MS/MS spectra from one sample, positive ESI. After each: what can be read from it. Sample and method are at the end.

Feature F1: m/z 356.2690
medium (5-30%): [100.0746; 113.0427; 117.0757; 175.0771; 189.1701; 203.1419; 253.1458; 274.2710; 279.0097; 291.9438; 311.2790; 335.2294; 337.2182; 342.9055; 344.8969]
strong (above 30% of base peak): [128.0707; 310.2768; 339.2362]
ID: Formula: undetermined. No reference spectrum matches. Retention time: 398 s.

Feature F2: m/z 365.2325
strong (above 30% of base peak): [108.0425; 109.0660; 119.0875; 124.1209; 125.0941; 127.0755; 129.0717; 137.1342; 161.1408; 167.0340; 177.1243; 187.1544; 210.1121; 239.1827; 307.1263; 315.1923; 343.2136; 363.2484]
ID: Ion formula probably C21H33O5+. Much of the strong signal is not assigned to this ion. Retention time: 388 s.

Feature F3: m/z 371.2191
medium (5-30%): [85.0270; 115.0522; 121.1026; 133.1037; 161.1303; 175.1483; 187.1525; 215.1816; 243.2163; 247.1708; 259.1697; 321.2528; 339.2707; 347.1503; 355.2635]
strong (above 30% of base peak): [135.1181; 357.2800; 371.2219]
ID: Ion formula probably C21H32NaO4+. A better scan would help confirm this. Retention time: 390 s.

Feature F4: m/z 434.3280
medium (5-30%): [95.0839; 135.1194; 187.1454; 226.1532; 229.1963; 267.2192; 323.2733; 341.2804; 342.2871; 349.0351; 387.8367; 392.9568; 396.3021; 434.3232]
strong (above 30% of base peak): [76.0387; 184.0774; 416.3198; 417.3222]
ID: Likely Glycolithocholic acid, CC(CCC(=O)NCC(=O)O)C1CCC2C3CCC4CC(O)CCC4(C)C3CCC12C or a close isomer (C26H43NO4, [M+H]+). Retention time: 405 s.

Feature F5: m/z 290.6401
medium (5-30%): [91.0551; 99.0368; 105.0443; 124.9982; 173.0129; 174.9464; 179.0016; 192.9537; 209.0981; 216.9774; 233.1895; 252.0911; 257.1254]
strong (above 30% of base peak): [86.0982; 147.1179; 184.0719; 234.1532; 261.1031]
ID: Formula: undetermined. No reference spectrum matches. Retention time: 398 s.

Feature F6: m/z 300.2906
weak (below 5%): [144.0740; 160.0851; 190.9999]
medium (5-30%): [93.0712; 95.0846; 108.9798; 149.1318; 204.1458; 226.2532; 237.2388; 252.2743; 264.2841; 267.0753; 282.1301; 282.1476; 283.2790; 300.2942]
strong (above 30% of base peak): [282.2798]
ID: Likely formula C18H37NO2 ([M+H]+, ion C18H38NO2+). Confidence 0.81. Retention time: 399 s.
Annotated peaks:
  93.0712 = C7H9+
  95.0846 = C7H11+
  149.1318 = C11H17+
  226.2532 = C15H32N+ (loss of C3H6O2)
  282.2798 = C18H36NO+ (loss of H2O)
  300.2942 = precursor

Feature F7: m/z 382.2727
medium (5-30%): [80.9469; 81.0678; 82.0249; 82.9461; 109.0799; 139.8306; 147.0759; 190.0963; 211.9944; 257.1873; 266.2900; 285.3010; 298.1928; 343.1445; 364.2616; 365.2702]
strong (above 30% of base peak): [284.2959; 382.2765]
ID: A weak lead: SPBP 18:0;O2, C18H40NO5P, [M+H]+. Confidence 0.58. Retention time: 393 s.
Annotated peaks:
  284.2959 = C18H38NO+ (loss of H3PO4)
  364.2616 = C18H39NO4P+ (loss of H2O)
  382.2765 = precursor

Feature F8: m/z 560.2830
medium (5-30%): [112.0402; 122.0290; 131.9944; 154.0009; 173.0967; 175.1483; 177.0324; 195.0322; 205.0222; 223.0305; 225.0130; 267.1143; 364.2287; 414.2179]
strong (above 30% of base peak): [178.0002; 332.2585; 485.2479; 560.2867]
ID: Small ions: 112.0402 C5H6NO2+. Formula: undetermined. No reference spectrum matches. Retention time: 400 s.

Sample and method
Organism or sample type: Homo sapiens
Acquired on: maXis 4G
Preparation in this study: Plasma extracted with the blood plasma SOP; analysed by untargeted LC-MS/MS on a maXis 4G QTOF.
Run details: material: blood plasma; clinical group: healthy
Study: Nobel twin study blood plasma
Tags: blood, serum, twins, NAFLD, Cirrhosis
